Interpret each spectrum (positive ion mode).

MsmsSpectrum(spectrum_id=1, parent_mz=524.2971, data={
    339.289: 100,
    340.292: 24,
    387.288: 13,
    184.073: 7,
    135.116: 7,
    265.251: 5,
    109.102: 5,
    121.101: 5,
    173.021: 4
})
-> Tentatively the lipid LPS 18:1 (C24H46NO9P, [M+H]+). tR 5.8 min.
Assigned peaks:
- 109.102 = C8H13+
- 121.101 = C9H13+
- 135.116 = C10H15+
- 173.021 = C3H10O6P+
- 265.251 = C18H33O+
- 339.289 = C21H39O3+

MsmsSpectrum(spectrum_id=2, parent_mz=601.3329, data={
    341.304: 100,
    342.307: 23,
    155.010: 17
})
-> Tentatively the lipid LPI 18:0 (C27H53O12P, [M+H]+). tR 6.5 min.
Assigned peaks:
- 155.010 = C3H8O5P+
- 341.304 = C21H41O3+

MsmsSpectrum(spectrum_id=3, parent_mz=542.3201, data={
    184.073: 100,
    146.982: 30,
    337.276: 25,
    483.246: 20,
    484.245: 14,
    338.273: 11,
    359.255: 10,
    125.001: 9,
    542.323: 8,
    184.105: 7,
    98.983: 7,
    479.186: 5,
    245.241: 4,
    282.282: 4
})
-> Best ion formula, uncertain: C26H50NNaO7P+. Class: Glycerophospholipids. tR 5.5 min.
Assigned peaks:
- 146.982 = C2H5NaO4P+
- 483.246 = C23H41NaO7P+ loss of C3H9N
- 484.245 = C22H40NNaO7P+ loss of C4H10
- 542.323 = precursor

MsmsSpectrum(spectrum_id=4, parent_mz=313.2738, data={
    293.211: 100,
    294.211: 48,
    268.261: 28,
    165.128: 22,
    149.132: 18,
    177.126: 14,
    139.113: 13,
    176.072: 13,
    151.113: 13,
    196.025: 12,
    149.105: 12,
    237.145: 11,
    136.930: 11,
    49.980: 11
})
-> Best ion formula, uncertain: C19H37O3+. Possibly formed in the source. Some main peaks are unassigned, so the spectrum may be mixed. tR 5.7 min.

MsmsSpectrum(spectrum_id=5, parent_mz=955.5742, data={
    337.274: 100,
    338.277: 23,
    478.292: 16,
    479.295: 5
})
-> Best ion formula, uncertain: C46H89N2O14P2+. Class: Glycerophospholipids. tR 5.5 min.

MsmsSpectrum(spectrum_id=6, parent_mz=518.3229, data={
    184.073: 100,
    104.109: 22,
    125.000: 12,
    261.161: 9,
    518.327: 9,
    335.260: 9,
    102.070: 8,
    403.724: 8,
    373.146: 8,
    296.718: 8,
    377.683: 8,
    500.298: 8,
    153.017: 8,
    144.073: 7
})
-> Tentatively the lipid LPC 18:3 (C26H48NO7P, [M+H]+). tR 5.2 min.
Assigned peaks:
- 125.000 = C2H6O4P+
- 261.161 = C13H26O3P+
- 518.327 = precursor

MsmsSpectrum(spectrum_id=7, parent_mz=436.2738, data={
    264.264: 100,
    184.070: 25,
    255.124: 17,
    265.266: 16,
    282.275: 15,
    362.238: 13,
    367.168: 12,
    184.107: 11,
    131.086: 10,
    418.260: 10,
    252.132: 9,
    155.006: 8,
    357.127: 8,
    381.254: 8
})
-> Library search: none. Formula: undetermined. Fragments with one fitting formula: 131.086 C10H11+. tR 5.7 min.

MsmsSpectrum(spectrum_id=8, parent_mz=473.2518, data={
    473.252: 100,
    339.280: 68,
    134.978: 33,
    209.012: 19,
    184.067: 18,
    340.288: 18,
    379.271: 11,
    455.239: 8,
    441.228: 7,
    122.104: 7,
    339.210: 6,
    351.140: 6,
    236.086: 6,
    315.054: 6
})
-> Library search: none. Formula: undetermined. Precursor loses H2O to 455.239, CH4O to 441.228. tR 7.0 min.

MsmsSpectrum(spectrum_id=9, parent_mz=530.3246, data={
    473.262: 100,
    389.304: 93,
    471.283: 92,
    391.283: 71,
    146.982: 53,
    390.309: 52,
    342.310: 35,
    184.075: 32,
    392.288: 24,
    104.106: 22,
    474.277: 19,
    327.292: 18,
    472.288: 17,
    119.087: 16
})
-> Best ion formula, uncertain: C27H49NO7P+. Class: Glycerophospholipids. tR 6.4 min.
Assigned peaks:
- 104.106 = C5H14NO+
- 389.304 = C25H41O3+
- 391.283 = C24H39O4+
- 471.283 = C25H44O6P+ loss of C2H5NO
- 473.262 = C24H42O7P+ loss of C3H7N

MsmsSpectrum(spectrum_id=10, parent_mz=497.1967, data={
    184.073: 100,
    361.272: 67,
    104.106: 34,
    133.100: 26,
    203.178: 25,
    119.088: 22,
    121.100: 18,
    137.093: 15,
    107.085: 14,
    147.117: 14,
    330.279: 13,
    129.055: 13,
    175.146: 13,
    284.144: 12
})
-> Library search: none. Formula: undetermined. Fragments with one fitting formula: 147.117 C11H15+, 104.106 C5H14NO+. tR 5.6 min.

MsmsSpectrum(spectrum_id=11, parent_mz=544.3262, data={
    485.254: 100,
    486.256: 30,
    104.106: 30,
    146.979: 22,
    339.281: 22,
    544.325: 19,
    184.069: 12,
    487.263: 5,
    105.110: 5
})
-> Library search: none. Formula: undetermined. Precursor loses C3H9N to 485.254. Fragments with one fitting formula: 104.106 C5H14NO+. tR 6.2 min.

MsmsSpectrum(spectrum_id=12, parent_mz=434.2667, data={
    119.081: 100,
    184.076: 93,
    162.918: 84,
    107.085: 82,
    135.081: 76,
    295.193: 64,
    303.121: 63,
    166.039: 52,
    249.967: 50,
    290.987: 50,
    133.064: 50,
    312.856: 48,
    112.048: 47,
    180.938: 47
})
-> Best ion formula, uncertain: C21H41NO6P+. This ion alone may not settle the call. Some main peaks are unassigned, so the spectrum may be mixed. tR 5.3 min.

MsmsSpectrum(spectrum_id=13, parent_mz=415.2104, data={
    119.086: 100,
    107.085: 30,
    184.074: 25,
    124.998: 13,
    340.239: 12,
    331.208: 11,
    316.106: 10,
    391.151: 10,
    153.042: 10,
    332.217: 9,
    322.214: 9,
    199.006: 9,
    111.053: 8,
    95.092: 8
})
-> Best ion formula, uncertain: C24H31O6+. tR 5.3 min.
Chance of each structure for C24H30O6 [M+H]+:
- Dimethyldibenzylidene sorbitol, Cc1ccc(C2OC3COC(c4ccc(C)c(C)c4)OC3C(C(O)CO)O2)cc1C 0.15
- CCc1ccc(C2OC3COC(c4ccc(CC)cc4)OC3C(C(O)CO)O2)cc1 0.07
- not listed 0.78
Assigned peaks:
- 107.085 = C8H11+
- 119.086 = C9H11+

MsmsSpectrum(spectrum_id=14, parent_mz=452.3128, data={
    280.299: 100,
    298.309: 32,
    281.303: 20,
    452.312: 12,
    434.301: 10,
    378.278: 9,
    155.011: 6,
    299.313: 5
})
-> Tentatively the lipid LPE O-17:1 (C22H46NO6P, [M+H]+). tR 6.5 min.
Assigned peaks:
- 155.011 = C3H8O5P+
- 280.299 = C19H38N+
- 298.309 = C19H40NO+
- 378.278 = C19H41NO4P+ loss of C3H6O2
- 434.301 = C22H45NO5P+ loss of H2O
- 452.312 = precursor

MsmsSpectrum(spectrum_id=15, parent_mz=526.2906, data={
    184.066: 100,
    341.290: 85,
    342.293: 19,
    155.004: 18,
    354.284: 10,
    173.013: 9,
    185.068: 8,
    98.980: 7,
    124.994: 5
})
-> Tentatively the lipid LPE 22:6 (C27H44NO7P, [M+H]+). A better scan would help confirm this. tR 6.7 min.

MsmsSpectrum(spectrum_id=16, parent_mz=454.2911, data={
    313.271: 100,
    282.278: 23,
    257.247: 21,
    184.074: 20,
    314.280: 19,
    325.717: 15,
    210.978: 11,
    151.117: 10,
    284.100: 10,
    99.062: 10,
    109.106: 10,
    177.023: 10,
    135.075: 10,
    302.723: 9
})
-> Best ion formula, uncertain: C21H45NO7P+. Class: Glycerophospholipids. tR 5.7 min.
Assigned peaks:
- 257.247 = C16H33O2+
- 282.278 = C18H36NO+
- 313.271 = C19H37O3+

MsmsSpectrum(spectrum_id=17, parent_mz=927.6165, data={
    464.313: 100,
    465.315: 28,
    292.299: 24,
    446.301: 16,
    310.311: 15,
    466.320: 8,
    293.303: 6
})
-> Best ion formula, uncertain: C46H93N2O12P2+. tR 6.4 min.
Assigned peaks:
- 292.299 = C20H38N+
- 310.311 = C20H40NO+

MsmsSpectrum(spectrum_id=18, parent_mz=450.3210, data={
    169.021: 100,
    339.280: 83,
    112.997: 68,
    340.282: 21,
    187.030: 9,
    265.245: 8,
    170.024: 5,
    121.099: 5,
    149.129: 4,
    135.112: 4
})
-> The ion is C26H44NO5+. A better scan would help confirm this. Some main peaks are unassigned, so the spectrum may be mixed. tR 7.0 min.

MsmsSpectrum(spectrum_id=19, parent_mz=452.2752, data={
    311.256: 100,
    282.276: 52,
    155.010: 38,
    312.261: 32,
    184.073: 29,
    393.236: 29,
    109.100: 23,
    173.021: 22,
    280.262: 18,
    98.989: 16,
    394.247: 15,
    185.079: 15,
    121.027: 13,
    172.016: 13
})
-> Best ion formula, uncertain: C21H43NO7P+. Class: Glycerophospholipids. tR 5.4 min.
Assigned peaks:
- 109.100 = C8H13+
- 121.027 = C7H5O2+
- 155.010 = C3H8O5P+
- 172.016 = C6H7NO3P+
- 173.021 = C3H10O6P+
- 280.262 = C18H34NO+
- 311.256 = C19H35O3+
- 393.236 = C19H38O6P+ loss of C2H5NO

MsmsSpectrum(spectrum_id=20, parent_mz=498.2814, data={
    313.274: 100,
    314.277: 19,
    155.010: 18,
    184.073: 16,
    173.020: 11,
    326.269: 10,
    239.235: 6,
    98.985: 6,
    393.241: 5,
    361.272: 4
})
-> Probably LPS 16:0, C22H44NO9P, as [M+H]+. tR 5.7 min.
Assigned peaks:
- 98.985 = H4O4P+
- 155.010 = C3H8O5P+
- 173.020 = C3H10O6P+
- 239.235 = C16H31O+
- 313.274 = C19H37O3+
- 326.269 = C19H36NO3+
- 393.241 = C19H38O6P+

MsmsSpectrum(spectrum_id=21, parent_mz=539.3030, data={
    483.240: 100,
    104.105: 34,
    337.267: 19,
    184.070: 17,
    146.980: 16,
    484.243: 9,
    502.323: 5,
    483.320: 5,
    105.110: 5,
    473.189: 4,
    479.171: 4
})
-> Best ion formula, uncertain: C24H48N2O9P+. This ion alone may not settle the call. Some main peaks are unassigned, so the spectrum may be mixed. tR 5.7 min.

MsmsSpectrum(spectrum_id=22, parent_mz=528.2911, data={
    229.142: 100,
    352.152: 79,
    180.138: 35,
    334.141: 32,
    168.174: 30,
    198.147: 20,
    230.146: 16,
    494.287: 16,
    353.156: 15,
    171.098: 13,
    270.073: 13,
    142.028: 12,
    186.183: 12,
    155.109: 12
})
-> Best ion formula, uncertain: C23H47NO10P+. tR 5.4 min.
Assigned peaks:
- 168.174 = C11H22N+
- 180.138 = C11H18NO+
- 198.147 = C11H20NO2+
- 229.142 = C12H21O4+
- 270.073 = C8H17NO7P+
- 352.152 = C14H27NO7P+

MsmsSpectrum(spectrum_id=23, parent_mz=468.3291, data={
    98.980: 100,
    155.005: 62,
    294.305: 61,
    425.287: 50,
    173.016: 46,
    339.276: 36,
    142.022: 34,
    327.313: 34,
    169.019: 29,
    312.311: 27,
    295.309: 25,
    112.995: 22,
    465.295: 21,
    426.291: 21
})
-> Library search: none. Formula: undetermined. Precursor loses C2H8NO4P to 327.313. tR 6.9 min.

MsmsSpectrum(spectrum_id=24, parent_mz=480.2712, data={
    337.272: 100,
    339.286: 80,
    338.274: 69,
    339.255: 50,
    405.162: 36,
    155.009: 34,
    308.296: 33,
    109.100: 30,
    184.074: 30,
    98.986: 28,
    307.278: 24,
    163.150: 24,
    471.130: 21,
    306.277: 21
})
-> Best ion formula, uncertain: C22H43NO8P+. A better scan would help confirm this. tR 5.7 min.
Assigned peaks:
- 109.100 = C8H13+
- 306.277 = C20H36NO+
- 308.296 = C20H38NO+
- 337.272 = C21H37O3+
- 339.255 = C20H35O4+

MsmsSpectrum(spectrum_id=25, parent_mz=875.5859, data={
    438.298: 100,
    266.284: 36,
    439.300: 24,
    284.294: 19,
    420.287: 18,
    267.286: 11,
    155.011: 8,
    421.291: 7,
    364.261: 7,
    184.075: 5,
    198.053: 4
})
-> Best ion formula, uncertain: C42H89N2O12P2+. tR 6.2 min.
Assigned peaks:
- 155.011 = C3H8O5P+
- 198.053 = C5H13NO5P+
- 266.284 = C18H36N+
- 284.294 = C18H38NO+

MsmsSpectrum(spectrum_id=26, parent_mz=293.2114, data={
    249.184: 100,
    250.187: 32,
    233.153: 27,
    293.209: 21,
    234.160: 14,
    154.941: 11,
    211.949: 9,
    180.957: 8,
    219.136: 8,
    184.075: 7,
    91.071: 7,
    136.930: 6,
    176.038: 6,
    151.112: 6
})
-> Best ion formula, uncertain: C18H29O3+. tR 5.8 min.
Assigned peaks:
- 151.112 = C10H15O+
- 219.136 = C14H19O2+ loss of C4H10O
- 233.153 = C15H21O2+ loss of C3H8O
- 249.184 = C16H25O2+ loss of C2H4O
- 293.209 = precursor

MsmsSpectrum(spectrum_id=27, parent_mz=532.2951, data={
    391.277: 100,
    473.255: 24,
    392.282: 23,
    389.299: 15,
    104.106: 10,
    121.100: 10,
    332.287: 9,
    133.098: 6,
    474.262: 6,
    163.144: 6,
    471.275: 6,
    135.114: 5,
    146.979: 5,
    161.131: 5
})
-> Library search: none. Formula: undetermined. Precursor loses C2H8NO4P to 391.277. Fragments with one fitting formula: 104.106 C5H14NO+. tR 6.4 min.

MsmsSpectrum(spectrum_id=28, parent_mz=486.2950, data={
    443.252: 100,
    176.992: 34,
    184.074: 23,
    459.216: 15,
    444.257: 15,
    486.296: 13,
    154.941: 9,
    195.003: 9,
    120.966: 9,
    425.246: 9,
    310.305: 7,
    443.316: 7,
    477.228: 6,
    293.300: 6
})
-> Tentatively the lipid LPE O-18:2 (C23H46NO6P, [M+Na]+). tR 6.4 min.
Assigned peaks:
- 176.992 = C3H7NaO5P+
- 425.246 = C21H39NaO5P+ loss of C2H7NO
- 443.252 = C21H41NaO6P+ loss of C2H5N
- 486.296 = precursor

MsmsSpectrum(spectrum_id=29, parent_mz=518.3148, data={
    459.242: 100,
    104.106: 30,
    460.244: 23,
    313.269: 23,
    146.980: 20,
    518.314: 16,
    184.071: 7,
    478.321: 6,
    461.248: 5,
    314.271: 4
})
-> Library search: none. Formula: undetermined. Precursor loses C3H9N to 459.242. Fragments with one fitting formula: 104.106 C5H14NO+. tR 5.9 min.

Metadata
Species: Homo sapiens
MS platform: maXis
Preparation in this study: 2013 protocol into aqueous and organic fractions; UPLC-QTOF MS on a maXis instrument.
Method: organic extract, maXis
Material: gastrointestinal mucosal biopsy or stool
Dataset: Human dataset
Accession: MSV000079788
